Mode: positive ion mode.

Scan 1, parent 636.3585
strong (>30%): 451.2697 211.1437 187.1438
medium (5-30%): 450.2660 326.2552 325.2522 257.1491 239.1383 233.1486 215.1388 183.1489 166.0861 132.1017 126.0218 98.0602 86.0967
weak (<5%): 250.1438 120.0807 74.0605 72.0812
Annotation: Small ions: 132.1017 C6H14NO2+, 98.0602 C5H8NO+, 86.0967 C5H12N+. Often a marker: 86.0967 (leucine or isoleucine immonium); isomers are possible. Formula: undetermined. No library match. Retention 633 s.

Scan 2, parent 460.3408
strong (>30%): 148.0602 [C5H10NO4+] 130.0498 [C5H8NO3+] 70.0657 [C4H8N+]
medium (5-30%): 442.2959 337.2508 319.2429 255.2103 [C19H27+] 173.1323 [C13H17+] 161.1318 [C12H17+] 159.1167 [C12H15+] 145.1005 [C11H13+] 109.1013 [C8H13+] 107.0857 [C8H11+] 106.0501 [C3H8NO3+] 102.0553 [C4H8NO2+] 95.0857 [C7H11+] 84.0448 [C4H6NO+] 81.0702 [C6H9+]
weak (<5%): 335.2359 227.1787 [C17H23+] 147.1168 [C11H15+] 126.0220
Annotation: Tentative composition C28H46NO4+. Retention 631 s.

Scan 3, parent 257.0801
strong (>30%): 257.0803 [C15H13O4+ precursor] 163.0387 [C9H7O3+ from *C1COc2cc(O)ccc2C1=O] 123.0440 [C7H7O2+]
medium (5-30%): 238.1796 137.0231 [C7H5O3+] 135.0438 [C8H7O2+] 107.0493 [C7H7O+] 95.0494 [C6H7O+ from *c1ccc(O)cc1] 62.0607
weak (<5%): 229.0855
Annotation: [M+H]+ of C15H12O4, probably Dihydrodaidzein, O=C1c2ccc(O)cc2OCC1c1ccc(O)cc1. Class: Isoflavonoids. Retention 631 s.
Ranked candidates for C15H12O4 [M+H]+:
Dihydrodaidzein, O=C1c2ccc(O)cc2OCC1c1ccc(O)cc1 87%
4,6-dihydroxy-2-(4-hydroxyphenyl)-2,3-dihydroinden-1-one, O=C1c2cc(O)cc(O)c2CC1c1ccc(O)cc1 3%
something else 10%

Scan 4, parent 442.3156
strong (>30%): 371.2574 [C24H35O3+]
medium (5-30%): 389.2681 [C24H37O4+] 353.2472 [C24H33O2+] 335.2366 325.2518 [C23H33O+] 307.2419 [C23H31+] 221.1532 [C14H21O2+] 213.1640 [C16H21+] 199.1477 [C15H19+] 185.1321 [C14H17+] 177.0545 [C10H9O3+] 175.1479 [C13H19+] 173.1322 [C13H17+] 161.1322 [C12H17+] 159.1165 [C12H15+] 155.0701 [C8H11O3+] 147.1165 [C11H15+] 137.0594 [C8H9O2+] 135.1168 [C10H15+] 133.1009 [C10H13+] 132.0768 109.1014 [C8H13+]
Annotation: [M+NH4]+ of C24H40O6; a weak lead is alpha-Phocaecholic acid, CC(CC(O)C(=O)O)C1CCC2C3C(O)CC4CC(O)CCC4(C)C3CC(O)C12C or something close to it. Class: Steroids and steroid derivatives. Retention 636 s.
Ranked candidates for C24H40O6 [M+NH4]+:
alpha-Phocaecholic acid, CC(CC(O)C(=O)O)C1CCC2C3C(O)CC4CC(O)CCC4(C)C3CC(O)C12C 29%
CC(CC(O)C(=O)O)C1CC(O)C2C3C(O)CC4CC(O)CCC4(C)C3CCC12C 11%
1b,3a,7b-Trihydroxy-5b-cholanoic acid, CC12CCC3C(C(O)CC4CC(O)CC(O)C43C)C1CCC2C(O)CCCC(=O)O 8%
CC(CCC(=O)O)C1CCC2C3C(O)CC4CC(O)CCC4(CO)C3CC(O)C12C 4%
CC(CCC(=O)O)C1(O)CCC2C3C(O)CC4CC(O)CCC4(C)C3CC(O)C21C 3%
something else 45%

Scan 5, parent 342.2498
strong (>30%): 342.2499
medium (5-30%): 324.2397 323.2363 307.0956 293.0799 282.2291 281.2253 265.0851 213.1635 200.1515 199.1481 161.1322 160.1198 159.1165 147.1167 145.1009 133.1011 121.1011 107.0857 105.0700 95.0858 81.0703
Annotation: Mass differences fit H2O to 324.2397, C2H4O2 to 282.2291. Small ions: 161.1322 C12H17+, 159.1165 C12H15+, 147.1167 C11H15+, 145.1009 C11H13+, 133.1011 C10H13+, 121.1011 C9H13+, 107.0857 C8H11+, 105.0700 C8H9+, 95.0858 C7H11+, 81.0703 C6H9+. Formula: undetermined. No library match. Retention 631 s.

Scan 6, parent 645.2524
strong (>30%): 441.1537 [C24H25O8+] 383.1480 [C22H23O6+] 247.0962 [C14H15O4+] 217.0854 [C13H13O3+]
medium (5-30%): 473.1804 [C25H29O9+] 368.1242 351.1198 330.1101 [C18H18O6+•] 323.1273 [C20H19O4+] 279.1006 [C18H15O3+] 249.1114 [C14H17O4+] 235.0954 [C13H15O4+] 229.0841 219.1011 [C13H15O3+] 209.0805 [C11H13O4+] 205.0853 [C12H13O3+] 189.0905 [C12H13O2+] 187.0748 [C12H11O2+] 181.0492 [C9H9O4+] 177.0545 [C10H9O3+] 173.0595 [C11H9O2+] 167.0701 [C9H11O3+]
Annotation: [M+H]+ of C33H40O13; a weak lead is COc1cc(C(O)C(CO)Oc2c(OC)cc(C3OCC4C(c5cc(OC)c(O)c(OC)c5)OCC34)cc2OC)cc(OC)c1O or something close to it. Class: Furanoid lignans. Retention 635 s.
Ranked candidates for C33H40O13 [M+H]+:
COc1cc(C2OCC3C(c4cc(OC)c(OC(CO)C(O)c5ccc(OC)c(O)c5OC)c(OC)c4)OCC23)cc(OC)c1O 9%
COc1cc(C(O)C(CO)Oc2c(OC)cc(C3OCC4C(c5cc(OC)c(O)c(OC)c5)OCC34)cc2OC)cc(OC)c1O 8%
something else 83%

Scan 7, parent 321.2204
strong (>30%): 321.2203 [C23H29O+ precursor]
medium (5-30%): 303.2080 239.1428 [C17H19O+] 213.1270 [C15H17O+] 157.1009 [C12H13+] 135.1165 [C10H15+] 131.0854 [C10H11+] 121.1012 [C9H13+] 109.1012 [C8H13+] 109.0285 107.0856 [C8H11+] 95.0858 [C7H11+] 81.0703 [C6H9+]
weak (<5%): 277.1942 [C21H25+] 261.1635 [C20H21+] 251.1789 [C19H23+] 227.1423 [C16H19O+] 227.0813 209.1321 [C16H17+] 123.1169 [C9H15+] 119.0857 [C9H11+] 111.0441
Annotation: Tentative composition C23H29O+. Retention 622 s.

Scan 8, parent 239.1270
strong (>30%): 203.1064 [C13H15O2+] 198.1850 123.0440 [C7H7O2+]
medium (5-30%): 221.1168 [C13H17O3+] 161.0594 [C10H9O2+]
weak (<5%): 149.0596 [C9H9O2+] 95.0857 89.0601 83.0859 69.0704
Annotation: Likely formula C13H18O4 ([M+H]+, ion C13H19O4+). Retention 627 s.

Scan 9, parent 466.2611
strong (>30%): 448.2800 323.2363 [C23H31O+] 281.2257 [C21H29+] 126.0219 [C2H8NO3S+]
medium (5-30%): 420.2848 402.2741 341.2466 [C23H33O2+] 305.2259 [C23H29+] 299.2349 293.2097 279.2100 [C21H27+] 213.1634 [C16H21+] 213.1282 [C15H17O+] 199.1481 [C15H19+] 185.1322 [C14H17+] 161.1319 [C12H17+] 159.1165 [C12H15+] 156.0765 147.1170 [C11H15+] 133.1011 [C10H13+] 90.0553 [C3H8NO2+] 76.0398 [C2H6NO2+]
Annotation: [M+H-2H2O]+ of C25H43NO7S; a weak lead is CC(CC(=O)NCCS(=O)(=O)O)C1CCC2C3C(O)CC4CC(O)CCC4(C)C3CC(O)C12C or something close to it. Class: Steroids and steroid derivatives. Retention 634 s.

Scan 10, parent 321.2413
strong (>30%): 303.2068 277.1948 239.1425 213.1270 157.1008 [C12H13+] 153.0909 [C9H13O2+] 151.0751 [C9H11O2+] 137.0960 [C9H13O+] 135.1166 [C10H15+] 133.1010 [C10H13+] 125.0596 [C7H9O2+] 123.1168 [C9H15+] 121.1010 [C9H13+] 109.1013 [C8H13+] 109.0649 [C7H9O+] 107.0857 [C8H11+] 95.0857 [C7H11+] 93.0700 [C7H9+] 83.0859 [C6H11+] 81.0703 [C6H9+] 69.0705 [C5H9+]
medium (5-30%): 119.0853 [C9H11+]
Annotation: Likely formula C20H32O3 ([M+H]+, ion C20H33O3+). Retention 633 s.

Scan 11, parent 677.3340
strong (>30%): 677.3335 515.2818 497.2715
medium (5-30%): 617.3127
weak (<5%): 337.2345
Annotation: Mass differences fit C6H10O5 to 515.2818, C6H12O6 to 497.2715. Formula: undetermined. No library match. Retention 622 s.

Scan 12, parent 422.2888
strong (>30%): 422.2900 [C24H40NO5+ precursor] 358.2736 [C23H36NO2+]
medium (5-30%): 404.2825 386.2387 376.2840 [C23H38NO3+] 341.2473 [C23H33O2+] 264.1226 [C14H18NO4+] 207.0649 [C11H11O4+] 147.0439 [C9H7O2+] 110.0602 [C6H8NO+]
weak (<5%): 369.2417 [C24H33O3+] 368.2281 351.2319 [C24H31O2+] 323.2375 [C23H31O+] 224.0680 159.1166 [C12H15+] 155.0701 [C8H11O3+] 147.1169 [C11H15+] 121.1014 [C9H13+] 95.0859 [C7H11+] 84.0814 [C5H10N+] 70.0657 [C4H8N+]
Annotation: Likely formula C24H39NO5 ([M+H]+, ion C24H40NO5+). Retention 633 s.

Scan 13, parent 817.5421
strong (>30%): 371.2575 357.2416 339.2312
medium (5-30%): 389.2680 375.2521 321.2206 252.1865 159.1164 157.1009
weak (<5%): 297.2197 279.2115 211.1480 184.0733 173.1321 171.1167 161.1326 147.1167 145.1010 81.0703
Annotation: Small ions: 159.1164 C12H15+, 157.1009 C12H13+. Formula: undetermined. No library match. Retention 637 s.

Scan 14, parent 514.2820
strong (>30%): 353.2466 [C24H33O2+] 335.2360 [C24H31O+] 317.2257 [C24H29+] 126.0219 [C2H8NO3S+]
medium (5-30%): 496.2715 [C26H42NO6S+] 478.2613 [C26H40NO5S+] 460.2503 [C26H38NO4S+] 371.2566 325.2523 [C23H33O+] 307.2412 [C23H31+] 253.1581 [C18H21O+] 245.1536 [C16H21O2+] 243.1370 [C16H19O2+] 235.1477 [C18H19+] 227.1425 [C16H19O+] 224.0581 [C7H14NO5S+] 213.1629 [C16H21+] 211.1482 [C16H19+] 209.1322 [C16H17+] 208.0635 [C7H14NO4S+] 199.1476 [C15H19+] 159.1166 [C12H15+]
Annotation: [M+H]+ of C26H43NO7S; a weak lead is 7-oxo-taurodeoxycholate, CC(CCC(=O)NCCS(=O)(=O)O)C1CCC2C3C(=O)CC4CC(O)CCC4(C)C3CC(O)C12C or something close to it. Class: Steroids and steroid derivatives. Retention 630 s.
Ranked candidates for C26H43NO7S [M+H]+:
7-oxo-taurodeoxycholate, CC(CCC(=O)NCCS(=O)(=O)O)C1CCC2C3C(=O)CC4CC(O)CCC4(C)C3CC(O)C12C 33%
something else 67%

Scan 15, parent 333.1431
strong (>30%): 283.1071 [C16H15N2O3+] 255.1123 [C15H15N2O2+]
medium (5-30%): 315.2311 301.1177 [C16H17N2O4+] 297.2203 255.2100 241.0966 [C14H13N2O2+] 208.0970 [C11H14NO3+] 166.0862 [C9H12NO2+]
weak (<5%): 279.2097 273.2207 273.1587 257.1278 [C15H17N2O2+] 148.0755 [C9H10NO+] 147.1162 119.0855 116.0707 [C5H10NO2+] 107.0857 95.0857 93.0703 86.0968 81.0704
Annotation: Likely formula C17H20N2O5 ([M+H]+, ion C17H21N2O5+). Retention 615 s.

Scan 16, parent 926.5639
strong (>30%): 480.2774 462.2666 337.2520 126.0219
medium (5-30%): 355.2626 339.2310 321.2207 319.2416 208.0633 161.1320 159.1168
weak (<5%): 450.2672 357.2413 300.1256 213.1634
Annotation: Small ions: 161.1320 C12H17+, 159.1168 C12H15+. Formula: undetermined. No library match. Retention 617 s.

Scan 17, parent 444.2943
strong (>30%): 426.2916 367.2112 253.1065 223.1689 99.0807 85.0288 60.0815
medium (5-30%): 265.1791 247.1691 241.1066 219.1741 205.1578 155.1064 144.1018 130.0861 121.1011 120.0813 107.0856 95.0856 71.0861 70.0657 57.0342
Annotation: Small ions: 155.1064 C9H15O2+, 144.1018 C7H14NO2+, 130.0861 C6H12NO2+, 121.1011 C9H13+, 107.0856 C8H11+, 99.0807 C6H11O+, 95.0856 C7H11+, 85.0288 C4H5O2+. Often a marker: 85.0288 (the acylcarnitine marker); isomers are possible. Formula: undetermined. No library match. Retention 623 s.

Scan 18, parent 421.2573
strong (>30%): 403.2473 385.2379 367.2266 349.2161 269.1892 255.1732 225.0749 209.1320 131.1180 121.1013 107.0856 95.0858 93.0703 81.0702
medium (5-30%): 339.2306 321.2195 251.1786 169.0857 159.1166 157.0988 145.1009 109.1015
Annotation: Mass differences fit H2O to 403.2473, 2 H2O to 385.2379, 3 H2O to 367.2266. Small ions: 159.1166 C12H15+, 145.1009 C11H13+, 131.1180 C6H15N2O+, 121.1013 C9H13+, 109.1015 C8H13+, 107.0856 C8H11+, 95.0858 C7H11+, 93.0703 C7H9+, 81.0702 C6H9+. Formula: undetermined. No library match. Retention 614 s.

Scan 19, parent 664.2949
strong (>30%): 361.1637 [C20H25O6+] 191.0701 [C11H11O3+] 167.0700 [C9H11O3+]
medium (5-30%): 416.1805 372.1901 371.1477 [C21H23O6+] 353.1373 [C21H21O5+] 343.1535 [C20H23O5+] 339.1225 [C20H19O5+] 321.1128 [C20H17O4+] 249.1114 [C14H17O4+] 223.0958 [C12H15O4+] 219.1018 [C13H15O3+] 217.0858 [C13H13O3+] 209.0804 [C11H13O4+] 205.0850 [C12H13O3+] 193.0858 [C11H13O3+] 181.0854 [C10H13O3+] 181.0498 [C9H9O4+] 177.0541 [C10H9O3+] 173.0594 [C11H9O2+]
weak (<5%): 383.1477 [C22H23O6+]
Annotation: Tentative composition C33H46NO13+. Retention 618 s.

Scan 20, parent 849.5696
strong (>30%): 389.2678 [C24H37O4+] 371.2574 [C24H35O3+] 353.2467 [C24H33O2+]
medium (5-30%): 335.2373 [C24H31O+] 329.2463 [C22H33O2+] 325.2521 [C23H33O+] 317.2247 311.2363 [C22H31O+] 301.2508 283.2414 [C21H31+] 271.2050 [C19H27O+] 255.2102 [C19H27+] 201.1636 [C15H21+] 179.1065 [C11H15O2+] 177.0543 [C10H9O3+] 173.1321 [C13H17+] 169.0857 [C9H13O3+] 167.1066 [C10H15O2+] 161.1325 [C12H17+] 159.1165 [C12H15+] 147.1163 [C11H15+] 137.0597 [C8H9O2+]
Annotation: Likely formula C24H40O6 ([2M+H]+, ion C48H81O12+). Class: Steroids and steroid derivatives. Another ion of the same compound would help confirm this. Retention 634 s.

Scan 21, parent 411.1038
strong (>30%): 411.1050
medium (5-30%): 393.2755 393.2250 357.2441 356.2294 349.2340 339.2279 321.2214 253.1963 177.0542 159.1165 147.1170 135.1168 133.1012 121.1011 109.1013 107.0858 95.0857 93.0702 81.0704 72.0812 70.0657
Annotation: Small ions: 159.1165 C12H15+, 147.1170 C11H15+, 135.1168 C10H15+, 133.1012 C10H13+, 121.1011 C9H13+, 109.1013 C8H13+, 107.0858 C8H11+, 95.0857 C7H11+, 93.0702 C7H9+, 72.0812 C4H10N+. Formula: undetermined. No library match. Retention 627 s.

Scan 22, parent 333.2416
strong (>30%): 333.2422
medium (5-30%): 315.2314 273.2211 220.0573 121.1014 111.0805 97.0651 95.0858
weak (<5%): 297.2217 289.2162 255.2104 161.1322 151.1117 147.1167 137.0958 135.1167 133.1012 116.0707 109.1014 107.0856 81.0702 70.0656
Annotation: Mass differences fit H2O to 315.2314, 2 H2O to 297.2217, C2H4O2 to 273.2211. Small ions: 161.1322 C12H17+, 151.1117 C10H15O+, 147.1167 C11H15+, 137.0958 C9H13O+, 135.1167 C10H15+, 133.1012 C10H13+, 121.1014 C9H13+, 116.0707 C5H10NO2+, 111.0805 C7H11O+, 109.1014 C8H13+, 107.0856 C8H11+, 97.0651 C6H9O+, 95.0858 C7H11+, 81.0702 C6H9+, 70.0656 C4H8N+. Often a marker: 70.0656 (proline immonium); isomers are possible. Formula: undetermined. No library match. Retention 619 s.

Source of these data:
Organism: Mus musculus
Sample: treatment: high-fat diet
Project: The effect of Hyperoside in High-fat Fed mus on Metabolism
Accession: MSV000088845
